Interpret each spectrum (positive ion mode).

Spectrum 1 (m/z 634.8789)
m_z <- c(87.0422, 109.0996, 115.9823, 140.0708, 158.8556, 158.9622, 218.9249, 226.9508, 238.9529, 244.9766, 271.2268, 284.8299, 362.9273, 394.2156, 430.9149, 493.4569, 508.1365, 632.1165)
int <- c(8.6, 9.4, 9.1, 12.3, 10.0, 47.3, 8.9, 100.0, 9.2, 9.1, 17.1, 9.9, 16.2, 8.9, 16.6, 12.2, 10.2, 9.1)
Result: Reads as inorganic or metal-containing ion. A better scan would help confirm this. (p = 0.78). tR 792 s.

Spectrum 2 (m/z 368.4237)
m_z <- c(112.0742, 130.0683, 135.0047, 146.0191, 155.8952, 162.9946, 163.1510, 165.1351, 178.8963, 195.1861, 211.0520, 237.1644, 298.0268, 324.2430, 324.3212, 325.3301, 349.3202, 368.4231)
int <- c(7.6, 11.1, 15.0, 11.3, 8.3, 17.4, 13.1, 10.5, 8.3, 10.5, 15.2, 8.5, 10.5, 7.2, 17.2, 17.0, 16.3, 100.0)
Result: Ion formula probably C25H54N+. A better scan would help confirm this. Much of the strong signal is not assigned to this ion. tR 758 s.

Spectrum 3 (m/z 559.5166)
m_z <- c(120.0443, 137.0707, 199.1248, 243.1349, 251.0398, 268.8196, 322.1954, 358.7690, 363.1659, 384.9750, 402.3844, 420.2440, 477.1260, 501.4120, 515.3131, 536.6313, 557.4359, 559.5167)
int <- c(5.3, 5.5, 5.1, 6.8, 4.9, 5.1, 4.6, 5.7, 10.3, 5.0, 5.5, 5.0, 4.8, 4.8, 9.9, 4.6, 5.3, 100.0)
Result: Ion formula probably C34H68N2NaO2+. This ion alone may not settle the call. tR 626 s.

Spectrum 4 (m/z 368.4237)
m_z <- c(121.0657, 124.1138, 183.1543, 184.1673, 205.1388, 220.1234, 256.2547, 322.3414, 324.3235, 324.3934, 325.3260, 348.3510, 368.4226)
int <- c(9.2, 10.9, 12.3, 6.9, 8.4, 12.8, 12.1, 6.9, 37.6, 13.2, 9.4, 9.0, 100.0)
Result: Ion formula probably C25H54N+. A better scan would help confirm this. tR 604 s.

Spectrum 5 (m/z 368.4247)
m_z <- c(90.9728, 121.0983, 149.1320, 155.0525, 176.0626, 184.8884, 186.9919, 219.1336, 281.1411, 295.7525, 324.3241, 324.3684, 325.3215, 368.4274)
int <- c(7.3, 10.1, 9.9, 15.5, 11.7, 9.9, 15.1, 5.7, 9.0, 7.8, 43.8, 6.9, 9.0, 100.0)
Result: Ion formula probably C25H54N+. A better scan would help confirm this. tR 652 s.

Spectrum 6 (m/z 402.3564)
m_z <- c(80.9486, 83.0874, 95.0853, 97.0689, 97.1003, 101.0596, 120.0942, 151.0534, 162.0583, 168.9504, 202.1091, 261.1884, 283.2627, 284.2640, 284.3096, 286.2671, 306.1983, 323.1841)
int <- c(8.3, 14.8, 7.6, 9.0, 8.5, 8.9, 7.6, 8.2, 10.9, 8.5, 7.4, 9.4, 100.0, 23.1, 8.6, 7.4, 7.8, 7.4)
ann <- c(NA, NA, "C7H11+", NA, "C7H13+", "C5H9O2+", NA, NA, NA, NA, NA, NA, "C18H35O2+", NA, NA, NA, NA, NA)
Result: Ion formula probably C23H48NO4+. A better scan would help confirm this. (p = 0.71). tR 434 s.

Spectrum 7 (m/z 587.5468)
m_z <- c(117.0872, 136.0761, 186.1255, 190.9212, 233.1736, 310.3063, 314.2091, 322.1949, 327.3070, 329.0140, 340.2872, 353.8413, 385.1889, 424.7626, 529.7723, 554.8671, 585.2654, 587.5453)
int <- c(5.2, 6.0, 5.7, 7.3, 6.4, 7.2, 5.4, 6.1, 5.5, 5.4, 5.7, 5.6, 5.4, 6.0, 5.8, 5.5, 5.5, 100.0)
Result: Ion formula probably C36H72N2NaO2+. This ion alone may not settle the call. tR 655 s.

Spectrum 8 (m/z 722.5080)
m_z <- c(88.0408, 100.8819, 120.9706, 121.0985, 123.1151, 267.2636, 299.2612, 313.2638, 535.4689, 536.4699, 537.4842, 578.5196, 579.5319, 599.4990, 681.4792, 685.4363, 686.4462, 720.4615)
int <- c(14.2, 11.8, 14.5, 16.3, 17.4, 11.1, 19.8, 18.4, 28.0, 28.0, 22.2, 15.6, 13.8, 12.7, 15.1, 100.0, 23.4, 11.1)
ann <- c(NA, NA, NA, NA, NA, NA, NA, NA, NA, NA, NA, NA, NA, "C37H68NaO4+", NA, NA, NA, NA)
Result: Ion formula probably C39H74NNaO7P+. This ion alone may not settle the call. (p = 0.65). tR 548 s.

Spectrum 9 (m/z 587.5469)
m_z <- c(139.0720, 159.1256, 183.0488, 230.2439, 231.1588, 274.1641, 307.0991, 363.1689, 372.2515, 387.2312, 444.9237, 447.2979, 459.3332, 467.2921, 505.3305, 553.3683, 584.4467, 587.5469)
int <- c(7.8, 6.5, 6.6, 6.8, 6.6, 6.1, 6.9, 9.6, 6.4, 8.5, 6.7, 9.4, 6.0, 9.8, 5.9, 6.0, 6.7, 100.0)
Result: Ion formula probably C36H72N2NaO2+. This ion alone may not settle the call. tR 658 s.

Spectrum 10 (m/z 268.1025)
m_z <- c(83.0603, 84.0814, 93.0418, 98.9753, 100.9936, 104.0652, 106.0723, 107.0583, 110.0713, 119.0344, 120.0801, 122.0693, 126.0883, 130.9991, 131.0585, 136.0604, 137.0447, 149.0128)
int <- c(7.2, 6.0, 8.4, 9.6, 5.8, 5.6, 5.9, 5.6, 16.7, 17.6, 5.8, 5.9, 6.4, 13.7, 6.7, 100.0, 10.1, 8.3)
ann <- c("C4H7N2+", "C5H10N+", NA, NA, NA, NA, NA, NA, "C5H8N3+", NA, "C8H10N+", NA, NA, NA, NA, NA, "C5H5N4O+", NA)
Result: [M+H]+ of C10H13N5O4, probably Adenosine, Nc1ncnc2c1ncn2C1OC(CO)C(O)C1O. Likely class: Purine nucleosides. (p = 0.88). tR 36 s.
Structure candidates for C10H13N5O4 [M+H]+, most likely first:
Adenosine, Nc1ncnc2c1ncn2C1OC(CO)C(O)C1O (88%)
none of these (12%)

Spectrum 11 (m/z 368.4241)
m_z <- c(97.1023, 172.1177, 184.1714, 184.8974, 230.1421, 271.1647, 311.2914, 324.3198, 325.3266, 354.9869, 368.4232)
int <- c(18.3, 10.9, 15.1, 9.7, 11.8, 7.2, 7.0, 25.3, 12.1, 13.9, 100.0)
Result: Ion formula probably C25H54N+. tR 593 s.

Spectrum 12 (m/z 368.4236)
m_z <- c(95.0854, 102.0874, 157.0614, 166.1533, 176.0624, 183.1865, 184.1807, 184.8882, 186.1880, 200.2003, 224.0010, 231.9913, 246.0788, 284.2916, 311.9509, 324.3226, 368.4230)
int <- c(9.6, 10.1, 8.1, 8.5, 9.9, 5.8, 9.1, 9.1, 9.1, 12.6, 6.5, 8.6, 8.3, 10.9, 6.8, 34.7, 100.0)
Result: The ion is C25H54N+. A better scan would help confirm this. tR 623 s.

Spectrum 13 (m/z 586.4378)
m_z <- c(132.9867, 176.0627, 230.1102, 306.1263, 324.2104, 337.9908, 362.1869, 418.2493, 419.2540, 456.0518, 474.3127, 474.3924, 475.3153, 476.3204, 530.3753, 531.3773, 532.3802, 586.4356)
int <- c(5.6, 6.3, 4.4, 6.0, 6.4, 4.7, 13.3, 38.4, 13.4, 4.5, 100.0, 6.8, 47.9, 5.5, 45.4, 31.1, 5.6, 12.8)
ann <- c(NA, NA, NA, NA, NA, NA, "C20H29NO3P+", "C24H37NO3P+", NA, NA, "C28H45NO3P+", NA, NA, NA, "C32H53NO3P+ (loss of C4H8)", NA, NA, "C36H61NO3P+ (precursor)")
Result: Ion C36H61NO3P+, likely [M+H]+ of C36H60NO3P; structure open. Likely class: Benzene and substituted derivatives. (p = 0.79). tR 709 s.
Structure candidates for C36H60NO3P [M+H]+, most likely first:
CCCCN(CCCC)P(=O)(Oc1ccc(C(C)(C)C)cc1C(C)(C)C)Oc1ccc(C(C)(C)C)cc1C(C)(C)C (in silico) (11%)
CC(C)(C)c1cc(C(C)(C)C)c(OP(N)(=O)Oc2c(C(C)(C)C)cc(C(C)(C)C)cc2C(C)(C)C)c(C(C)(C)C)c1 (in silico) (3%)
none of these (86%)

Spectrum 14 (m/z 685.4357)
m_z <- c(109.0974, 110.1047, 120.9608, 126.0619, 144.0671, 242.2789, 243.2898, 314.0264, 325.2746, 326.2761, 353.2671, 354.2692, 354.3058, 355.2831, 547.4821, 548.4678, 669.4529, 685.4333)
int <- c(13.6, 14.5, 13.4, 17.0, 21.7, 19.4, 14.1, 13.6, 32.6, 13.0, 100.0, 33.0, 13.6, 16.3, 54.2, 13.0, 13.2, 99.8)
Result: Ion formula probably C42H63NaO4P+. This ion alone may not settle the call. tR 510 s.

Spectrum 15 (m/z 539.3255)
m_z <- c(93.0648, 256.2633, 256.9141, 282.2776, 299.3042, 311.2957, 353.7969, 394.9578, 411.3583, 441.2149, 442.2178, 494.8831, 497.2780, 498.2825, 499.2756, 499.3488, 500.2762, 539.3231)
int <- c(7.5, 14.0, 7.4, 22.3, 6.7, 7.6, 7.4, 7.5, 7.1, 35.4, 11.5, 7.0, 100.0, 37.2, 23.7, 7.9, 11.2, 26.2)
ann <- c(NA, NA, NA, NA, NA, NA, NA, NA, NA, "C24H35NaO4P+ (loss of C7H14)", NA, NA, "C28H43NaO4P+ (loss of C3H6)", NA, NA, NA, NA, "C31H49NaO4P+ (precursor)")
Result: Ion C31H49NaO4P+, likely [M+Na]+ of C31H49O4P; structure open. Likely class: Organic phosphoric acids and derivatives. This ion alone may not settle the call. (p = 0.88). tR 624 s.

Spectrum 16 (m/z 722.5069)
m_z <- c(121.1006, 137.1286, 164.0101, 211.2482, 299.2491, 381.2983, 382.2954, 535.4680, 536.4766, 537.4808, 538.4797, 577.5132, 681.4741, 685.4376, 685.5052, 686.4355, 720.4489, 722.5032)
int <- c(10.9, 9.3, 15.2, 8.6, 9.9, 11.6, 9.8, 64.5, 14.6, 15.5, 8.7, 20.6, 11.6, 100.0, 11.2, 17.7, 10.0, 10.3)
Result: By mass alone: 121.1006 C9H13+. tR 556 s.

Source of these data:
Organism listed for the study: Homo sapiens
MS platform: maXis
Preparation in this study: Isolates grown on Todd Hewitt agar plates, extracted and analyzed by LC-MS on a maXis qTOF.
Medium: Todd Hewitt agar
Material: clinical isolate from cystic fibrosis patient
Data set: CF Strains Todd Hewitt Agar
Repository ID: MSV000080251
